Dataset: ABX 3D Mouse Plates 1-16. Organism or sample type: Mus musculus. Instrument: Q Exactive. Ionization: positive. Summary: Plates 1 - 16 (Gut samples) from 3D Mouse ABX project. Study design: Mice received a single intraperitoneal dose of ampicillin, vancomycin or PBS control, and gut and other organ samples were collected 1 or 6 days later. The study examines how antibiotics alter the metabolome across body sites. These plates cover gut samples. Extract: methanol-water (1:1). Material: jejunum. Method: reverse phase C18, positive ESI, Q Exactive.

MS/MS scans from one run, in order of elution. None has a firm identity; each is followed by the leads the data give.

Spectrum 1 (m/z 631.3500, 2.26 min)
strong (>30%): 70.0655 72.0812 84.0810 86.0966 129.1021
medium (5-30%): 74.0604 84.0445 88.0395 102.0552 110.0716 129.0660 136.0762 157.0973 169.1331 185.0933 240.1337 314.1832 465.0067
Small ions: 157.0973 C7H13N2O2+, 136.0762 C8H10NO+, 129.0660 C5H9N2O2+, 110.0716 C5H8N3+, 102.0552 C4H8NO2+, 88.0395 C3H6NO2+, 86.0966 C5H12N+, 84.0810 C5H10N+, 84.0445 C4H6NO+, 74.0604 C3H8NO+, 72.0812 C4H10N+, 70.0655 C4H8N+. Formula: undetermined. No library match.

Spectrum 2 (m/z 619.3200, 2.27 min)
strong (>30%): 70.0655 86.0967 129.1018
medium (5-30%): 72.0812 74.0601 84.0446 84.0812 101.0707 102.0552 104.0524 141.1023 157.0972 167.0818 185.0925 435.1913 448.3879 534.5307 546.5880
Ion formula probably C25H47N8O8S+. This scan alone may not settle the call.
Peak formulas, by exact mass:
435.1913 C17H31N4O7S+
157.0972 C7H13N2O2+
141.1023 C7H13N2O+
129.1018 C6H13N2O+
104.0524 C4H10NS+
102.0552 C4H8NO2+
101.0707 C4H9N2O+
86.0967 C5H12N+
84.0812 C5H10N+
84.0446 C4H6NO+
74.0601 C3H8NO+
72.0812 C4H10N+
70.0655 C4H8N+

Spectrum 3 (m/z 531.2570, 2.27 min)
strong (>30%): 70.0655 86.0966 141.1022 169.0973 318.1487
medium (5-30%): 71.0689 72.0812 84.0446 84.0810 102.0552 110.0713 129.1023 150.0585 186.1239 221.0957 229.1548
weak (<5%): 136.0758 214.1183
Ion formula probably C22H39N6O7S+.
Peak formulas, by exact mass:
229.1548 C11H21N2O3+
186.1239 C8H16N3O2+
169.0973 C8H13N2O2+
150.0585 C5H12NO2S+
141.1022 C7H13N2O+
129.1023 C6H13N2O+
110.0713 C5H8N3+
102.0552 C4H8NO2+
86.0966 C5H12N+
84.0810 C5H10N+
84.0446 C4H6NO+
72.0812 C4H10N+
70.0655 C4H8N+
Chance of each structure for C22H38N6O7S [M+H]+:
CSCCC(NC(=O)C(C)NC(=O)C1CCCN1C(=O)C(NC(=O)C(N)CC(N)=O)C(C)C)C(=O)O (in silico): 17%
not listed: 83%

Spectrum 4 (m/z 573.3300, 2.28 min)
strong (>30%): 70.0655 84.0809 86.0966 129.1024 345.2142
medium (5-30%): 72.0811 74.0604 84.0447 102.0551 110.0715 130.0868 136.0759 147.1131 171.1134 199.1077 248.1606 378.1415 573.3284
Small ions: 171.1134 C8H15N2O2+, 147.1131 C6H15N2O2+, 136.0759 C8H10NO+, 130.0868 C6H12NO2+, 129.1024 C6H13N2O+, 110.0715 C5H8N3+, 102.0551 C4H8NO2+, 86.0966 C5H12N+, 84.0809 C5H10N+, 84.0447 C4H6NO+, 74.0604 C3H8NO+, 72.0811 C4H10N+, 70.0655 C4H8N+. Formula: undetermined. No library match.

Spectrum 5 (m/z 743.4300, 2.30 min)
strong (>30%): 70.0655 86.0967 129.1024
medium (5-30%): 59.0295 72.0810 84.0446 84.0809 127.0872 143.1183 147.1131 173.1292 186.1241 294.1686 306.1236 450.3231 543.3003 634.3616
Small ions: 147.1131 C6H15N2O2+, 143.1183 C7H15N2O+, 129.1024 C6H13N2O+, 127.0872 C6H11N2O+, 86.0967 C5H12N+, 84.0809 C5H10N+, 84.0446 C4H6NO+, 72.0810 C4H10N+, 70.0655 C4H8N+. Formula: undetermined. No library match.

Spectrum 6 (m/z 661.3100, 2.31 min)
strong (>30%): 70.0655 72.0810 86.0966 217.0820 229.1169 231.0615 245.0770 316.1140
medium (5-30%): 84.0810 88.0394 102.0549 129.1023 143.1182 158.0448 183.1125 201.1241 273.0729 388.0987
Small ions: 143.1182 C7H15N2O+, 129.1023 C6H13N2O+, 102.0549 C4H8NO2+, 88.0394 C3H6NO2+, 86.0966 C5H12N+, 84.0810 C5H10N+, 72.0810 C4H10N+, 70.0655 C4H8N+. Formula: undetermined. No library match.

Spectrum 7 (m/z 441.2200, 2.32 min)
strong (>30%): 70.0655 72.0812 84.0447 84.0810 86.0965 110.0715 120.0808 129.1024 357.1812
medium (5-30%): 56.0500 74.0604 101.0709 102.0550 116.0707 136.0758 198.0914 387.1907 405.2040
Small ions: 136.0758 C8H10NO+, 129.1024 C6H13N2O+, 120.0808 C8H10N+, 116.0707 C5H10NO2+, 110.0715 C5H8N3+, 102.0550 C4H8NO2+, 101.0709 C4H9N2O+, 86.0965 C5H12N+, 84.0810 C5H10N+, 84.0447 C4H6NO+, 74.0604 C3H8NO+, 72.0812 C4H10N+, 70.0655 C4H8N+, 56.0500 C3H6N+. Tentative formulas, best first: C25H33N2O3S+, score 0.33. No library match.

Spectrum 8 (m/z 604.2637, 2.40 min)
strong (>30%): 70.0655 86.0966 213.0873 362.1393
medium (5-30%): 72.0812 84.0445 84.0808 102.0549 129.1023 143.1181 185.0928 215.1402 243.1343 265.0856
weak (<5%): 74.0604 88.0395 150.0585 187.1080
C25H42N5O10S+; most likely C25H41N5O10S as [M+H]+. No structure assigned.
Peak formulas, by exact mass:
243.1343 C11H19N2O4+
215.1402 C10H19N2O3+
213.0873 C9H13N2O4+
185.0928 C8H13N2O3+
143.1181 C7H15N2O+
129.1023 C6H13N2O+
102.0549 C4H8NO2+
88.0395 C3H6NO2+
86.0966 C5H12N+
84.0808 C5H10N+
84.0445 C4H6NO+
72.0812 C4H10N+
70.0655 C4H8N+

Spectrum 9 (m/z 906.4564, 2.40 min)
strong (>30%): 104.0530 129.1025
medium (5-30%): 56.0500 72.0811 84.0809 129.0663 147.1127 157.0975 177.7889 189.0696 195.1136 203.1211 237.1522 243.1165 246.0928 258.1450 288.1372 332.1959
Small ions: 157.0975 C7H13N2O2+, 147.1127 C6H15N2O2+, 129.1025 C6H13N2O+, 129.0663 C5H9N2O2+, 84.0809 C5H10N+, 72.0811 C4H10N+, 56.0500 C3H6N+. Formula: undetermined. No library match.

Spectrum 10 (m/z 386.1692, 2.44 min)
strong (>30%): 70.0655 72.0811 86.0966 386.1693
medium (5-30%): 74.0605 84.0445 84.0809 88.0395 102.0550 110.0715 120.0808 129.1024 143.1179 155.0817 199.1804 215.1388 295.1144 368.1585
Ion formula probably C20H24N3O5+. This ion alone may not settle the call.
Peak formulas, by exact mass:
386.1693 C20H24N3O5+ precursor
215.1388 C10H19N2O3+
155.0817 C7H11N2O2+
143.1179 C7H15N2O+
129.1024 C6H13N2O+
120.0808 C8H10N+
110.0715 C5H8N3+
102.0550 C4H8NO2+
88.0395 C3H6NO2+
86.0966 C5H12N+
84.0809 C5H10N+
84.0445 C4H6NO+
74.0605 C3H8NO+
72.0811 C4H10N+
70.0655 C4H8N+

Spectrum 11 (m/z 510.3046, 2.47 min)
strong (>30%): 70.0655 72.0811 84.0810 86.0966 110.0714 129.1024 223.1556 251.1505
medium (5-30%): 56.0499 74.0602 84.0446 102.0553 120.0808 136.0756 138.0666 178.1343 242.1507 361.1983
C23H40N7O6+; most likely C23H39N7O6 as [M+H]+. No structure assigned.
Peak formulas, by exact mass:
361.1983 C17H25N6O3+
251.1505 C12H19N4O2+
242.1507 C11H20N3O3+
223.1556 C11H19N4O+
178.1343 C10H16N3+
138.0666 C6H8N3O+
136.0756 C8H10NO+
129.1024 C6H13N2O+
120.0808 C8H10N+
110.0714 C5H8N3+
102.0553 C4H8NO2+
86.0966 C5H12N+
84.0810 C5H10N+
84.0446 C4H6NO+
74.0602 C3H8NO+
72.0811 C4H10N+
70.0655 C4H8N+
56.0499 C3H6N+

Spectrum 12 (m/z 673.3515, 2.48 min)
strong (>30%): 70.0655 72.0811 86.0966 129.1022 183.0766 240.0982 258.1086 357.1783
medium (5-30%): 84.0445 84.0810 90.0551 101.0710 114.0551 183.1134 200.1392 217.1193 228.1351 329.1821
C28H49N8O11+; most likely C28H48N8O11 as [M+H]+. No structure assigned.
Peak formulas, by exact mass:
258.1086 C10H16N3O5+
240.0982 C10H14N3O4+
228.1351 C10H18N3O3+
200.1392 C9H18N3O2+
183.1134 C9H15N2O2+
183.0766 C8H11N2O3+
129.1022 C6H13N2O+
114.0551 C5H8NO2+
101.0710 C4H9N2O+
90.0551 C3H8NO2+
86.0966 C5H12N+
84.0810 C5H10N+
84.0445 C4H6NO+
72.0811 C4H10N+
70.0655 C4H8N+

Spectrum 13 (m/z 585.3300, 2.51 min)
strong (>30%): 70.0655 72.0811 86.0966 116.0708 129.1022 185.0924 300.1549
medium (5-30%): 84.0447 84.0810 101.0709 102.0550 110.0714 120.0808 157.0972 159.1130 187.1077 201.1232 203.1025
Small ions: 159.1130 C7H15N2O2+, 157.0972 C7H13N2O2+, 129.1022 C6H13N2O+, 120.0808 C8H10N+, 116.0708 C5H10NO2+, 110.0714 C5H8N3+, 102.0550 C4H8NO2+, 101.0709 C4H9N2O+, 86.0966 C5H12N+, 84.0810 C5H10N+, 84.0447 C4H6NO+, 72.0811 C4H10N+, 70.0655 C4H8N+. Formula: undetermined. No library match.

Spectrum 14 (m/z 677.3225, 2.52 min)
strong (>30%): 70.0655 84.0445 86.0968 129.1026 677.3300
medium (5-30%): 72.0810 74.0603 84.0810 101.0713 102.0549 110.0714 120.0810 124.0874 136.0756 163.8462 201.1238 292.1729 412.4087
Ion formula probably C30H45N8O10+. This ion alone may not settle the call.
Peak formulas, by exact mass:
677.3300 C30H45N8O10+ precursor
292.1729 C9H22N7O4+
201.1238 C9H17N2O3+
136.0756 C8H10NO+
129.1026 C6H13N2O+
124.0874 C6H10N3+
120.0810 C8H10N+
110.0714 C5H8N3+
102.0549 C4H8NO2+
101.0713 C4H9N2O+
86.0968 C5H12N+
84.0810 C5H10N+
84.0445 C4H6NO+
74.0603 C3H8NO+
72.0810 C4H10N+
70.0655 C4H8N+

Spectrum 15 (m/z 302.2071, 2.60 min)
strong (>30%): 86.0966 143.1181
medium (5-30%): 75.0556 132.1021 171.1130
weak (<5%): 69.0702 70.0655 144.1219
Tentatively Gly-Leu-Ile, CCC(C)C(NC(=O)C(CC(C)C)NC(=O)CN)C(=O)O or a related isomer (C14H27N3O4, [M+H]+).
Peak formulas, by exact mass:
171.1130 C8H15N2O2+
143.1181 C7H15N2O+
132.1021 C6H14NO2+
86.0966 C5H12N+
75.0556 C2H7N2O+
Chance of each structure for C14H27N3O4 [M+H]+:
Gly-Ile-Ile, CCC(C)C(NC(=O)C(NC(=O)CN)C(C)CC)C(=O)O: 17%
Gly-Leu-Ile, CCC(C)C(NC(=O)C(CC(C)C)NC(=O)CN)C(=O)O: 5%
Gly-Ile-Leu, CCC(C)C(NC(=O)CN)C(=O)NC(CC(C)C)C(=O)O: 4%
not listed: 74%

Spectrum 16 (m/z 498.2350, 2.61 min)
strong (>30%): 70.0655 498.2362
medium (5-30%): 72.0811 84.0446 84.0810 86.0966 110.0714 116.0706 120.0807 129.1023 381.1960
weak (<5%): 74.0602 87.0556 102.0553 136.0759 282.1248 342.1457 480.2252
Precursor loses H2O to 480.2252. Small ions: 136.0759 C8H10NO+, 129.1023 C6H13N2O+, 120.0807 C8H10N+, 116.0706 C5H10NO2+, 110.0714 C5H8N3+, 102.0553 C4H8NO2+, 87.0556 C3H7N2O+, 86.0966 C5H12N+, 84.0810 C5H10N+, 84.0446 C4H6NO+, 74.0602 C3H8NO+, 72.0811 C4H10N+, 70.0655 C4H8N+. Tentative formulas, best first: C25H32N5O6+, score 0.27. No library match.

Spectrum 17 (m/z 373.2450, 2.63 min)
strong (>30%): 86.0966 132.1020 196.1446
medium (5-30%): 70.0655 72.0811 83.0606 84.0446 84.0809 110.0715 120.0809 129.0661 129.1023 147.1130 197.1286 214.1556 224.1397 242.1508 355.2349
Tentatively Gln-Leu-Ile, CCC(C)C(NC(=O)C(CC(C)C)NC(=O)C(N)CCC(N)=O)C(=O)O or a related isomer (C17H32N4O5, [M+H]+).
Peak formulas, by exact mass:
355.2349 C17H31N4O4+
242.1508 C11H20N3O3+
224.1397 C11H18N3O2+
214.1556 C10H20N3O2+
197.1286 C10H17N2O2+
196.1446 C10H18N3O+
147.1130 C6H15N2O2+
132.1020 C6H14NO2+
129.1023 C6H13N2O+
129.0661 C5H9N2O2+
120.0809 C8H10N+
110.0715 C5H8N3+
86.0966 C5H12N+
84.0809 C5H10N+
84.0446 C4H6NO+
83.0606 C4H7N2+
72.0811 C4H10N+
70.0655 C4H8N+
Chance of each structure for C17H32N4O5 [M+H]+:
Gln-Ile-Leu, CCC(C)C(NC(=O)C(N)CCC(N)=O)C(=O)NC(CC(C)C)C(=O)O: 8%
Gln-Leu-Ile, CCC(C)C(NC(=O)C(CC(C)C)NC(=O)C(N)CCC(N)=O)C(=O)O: 5%
Gln-Leu-Leu, CC(C)CC(NC(=O)C(CC(C)C)NC(=O)C(N)CCC(N)=O)C(=O)O: 5%
not listed: 82%

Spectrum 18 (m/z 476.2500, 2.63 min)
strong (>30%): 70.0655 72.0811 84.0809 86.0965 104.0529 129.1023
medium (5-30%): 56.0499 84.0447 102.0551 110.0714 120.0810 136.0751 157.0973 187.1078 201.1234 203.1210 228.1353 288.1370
Ion formula probably C23H34N5O6+. This ion alone may not settle the call.
Peak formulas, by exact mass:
288.1370 C17H20O4+•
228.1353 C10H18N3O3+
201.1234 C9H17N2O3+
187.1078 C8H15N2O3+
157.0973 C7H13N2O2+
136.0751 C8H10NO+
129.1023 C6H13N2O+
120.0810 C8H10N+
110.0714 C5H8N3+
102.0551 C4H8NO2+
86.0965 C5H12N+
84.0809 C5H10N+
84.0447 C4H6NO+
72.0811 C4H10N+
70.0655 C4H8N+
56.0499 C3H6N+

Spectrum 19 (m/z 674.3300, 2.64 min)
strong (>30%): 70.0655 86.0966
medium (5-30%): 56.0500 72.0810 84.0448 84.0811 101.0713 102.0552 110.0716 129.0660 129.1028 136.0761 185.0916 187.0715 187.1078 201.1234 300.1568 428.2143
Small ions: 136.0761 C8H10NO+, 129.1028 C6H13N2O+, 129.0660 C5H9N2O2+, 110.0716 C5H8N3+, 102.0552 C4H8NO2+, 101.0713 C4H9N2O+, 86.0966 C5H12N+, 84.0811 C5H10N+, 84.0448 C4H6NO+, 72.0810 C4H10N+, 70.0655 C4H8N+, 56.0500 C3H6N+. Formula: undetermined. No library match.

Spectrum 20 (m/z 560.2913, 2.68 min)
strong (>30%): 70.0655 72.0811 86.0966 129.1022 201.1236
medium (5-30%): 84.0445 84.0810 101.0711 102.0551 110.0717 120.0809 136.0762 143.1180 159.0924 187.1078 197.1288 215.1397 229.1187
Ion formula probably C24H42N5O10+. This scan alone may not settle the call.
Peak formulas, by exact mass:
229.1187 C10H17N2O4+
215.1397 C10H19N2O3+
201.1236 C9H17N2O3+
197.1288 C10H17N2O2+
187.1078 C8H15N2O3+
159.0924 C10H11N2+
143.1180 C7H15N2O+
136.0762 C8H10NO+
129.1022 C6H13N2O+
120.0809 C8H10N+
110.0717 C5H8N3+
102.0551 C4H8NO2+
101.0711 C4H9N2O+
86.0966 C5H12N+
84.0810 C5H10N+
84.0445 C4H6NO+
72.0811 C4H10N+
70.0655 C4H8N+

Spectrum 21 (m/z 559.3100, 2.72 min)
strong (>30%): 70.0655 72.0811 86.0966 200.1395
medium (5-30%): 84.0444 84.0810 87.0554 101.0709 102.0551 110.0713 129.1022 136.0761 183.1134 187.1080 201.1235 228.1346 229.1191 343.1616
Small ions: 136.0761 C8H10NO+, 129.1022 C6H13N2O+, 110.0713 C5H8N3+, 102.0551 C4H8NO2+, 101.0709 C4H9N2O+, 87.0554 C3H7N2O+, 86.0966 C5H12N+, 84.0810 C5H10N+, 84.0444 C4H6NO+, 72.0811 C4H10N+, 70.0655 C4H8N+. Formula: undetermined. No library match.

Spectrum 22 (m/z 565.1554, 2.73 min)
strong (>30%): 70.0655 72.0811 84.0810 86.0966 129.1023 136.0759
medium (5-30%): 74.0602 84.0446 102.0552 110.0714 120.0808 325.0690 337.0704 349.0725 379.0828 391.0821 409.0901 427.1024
Small ions: 136.0759 C8H10NO+, 129.1023 C6H13N2O+, 120.0808 C8H10N+, 110.0714 C5H8N3+, 102.0552 C4H8NO2+, 86.0966 C5H12N+, 84.0810 C5H10N+, 84.0446 C4H6NO+, 74.0602 C3H8NO+, 72.0811 C4H10N+, 70.0655 C4H8N+. Formula: undetermined. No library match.

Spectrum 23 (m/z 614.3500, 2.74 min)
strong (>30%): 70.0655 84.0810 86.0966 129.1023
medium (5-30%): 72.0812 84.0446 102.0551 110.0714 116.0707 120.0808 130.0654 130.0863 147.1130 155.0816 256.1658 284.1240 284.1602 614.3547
Ion formula probably C27H48N7O9+.
Peak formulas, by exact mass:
614.3547 C27H48N7O9+ precursor
284.1602 C13H22N3O4+
284.1240 C12H18N3O5+
256.1658 C12H22N3O3+
155.0816 C7H11N2O2+
147.1130 C6H15N2O2+
130.0863 C6H12NO2+
130.0654 C9H8N+
129.1023 C6H13N2O+
120.0808 C8H10N+
116.0707 C5H10NO2+
110.0714 C5H8N3+
102.0551 C4H8NO2+
86.0966 C5H12N+
84.0810 C5H10N+
84.0446 C4H6NO+
72.0812 C4H10N+
70.0655 C4H8N+

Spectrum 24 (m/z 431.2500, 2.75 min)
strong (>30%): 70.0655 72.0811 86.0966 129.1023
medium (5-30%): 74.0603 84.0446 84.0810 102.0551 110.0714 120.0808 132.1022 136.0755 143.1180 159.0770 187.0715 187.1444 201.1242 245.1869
Tentatively CCC(C)C(N)C(=O)NC(C)C(=O)NC(C(=O)NC(CCC(=O)O)C(=O)O)C(C)C or a related isomer (C19H34N4O7, [M+H]+).
Peak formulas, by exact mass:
245.1869 C12H25N2O3+
201.1242 C9H17N2O3+
187.1444 C9H19N2O2+
187.0715 C7H11N2O4+
159.0770 C6H11N2O3+
143.1180 C7H15N2O+
136.0755 C8H10NO+
132.1022 C6H14NO2+
129.1023 C6H13N2O+
120.0808 C8H10N+
110.0714 C5H8N3+
102.0551 C4H8NO2+
86.0966 C5H12N+
84.0810 C5H10N+
84.0446 C4H6NO+
74.0603 C3H8NO+
72.0811 C4H10N+
70.0655 C4H8N+

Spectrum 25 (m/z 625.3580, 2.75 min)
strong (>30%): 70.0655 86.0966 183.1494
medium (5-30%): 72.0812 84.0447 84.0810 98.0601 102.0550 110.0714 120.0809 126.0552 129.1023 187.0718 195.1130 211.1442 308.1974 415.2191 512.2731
C29H49N6O9+; most likely C29H48N6O9 as [M+H]+. No structure assigned. Class: Polypeptides.
Peak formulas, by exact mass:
512.2731 C23H38N5O8+
415.2191 C18H31N4O7+
308.1974 C16H26N3O3+
211.1442 C11H19N2O2+
195.1130 C10H15N2O2+
187.0718 C7H11N2O4+
183.1494 C10H19N2O+
129.1023 C6H13N2O+
126.0552 C6H8NO2+
120.0809 C8H10N+
110.0714 C5H8N3+
102.0550 C4H8NO2+
98.0601 C5H8NO+
86.0966 C5H12N+
84.0810 C5H10N+
84.0447 C4H6NO+
72.0812 C4H10N+
70.0655 C4H8N+
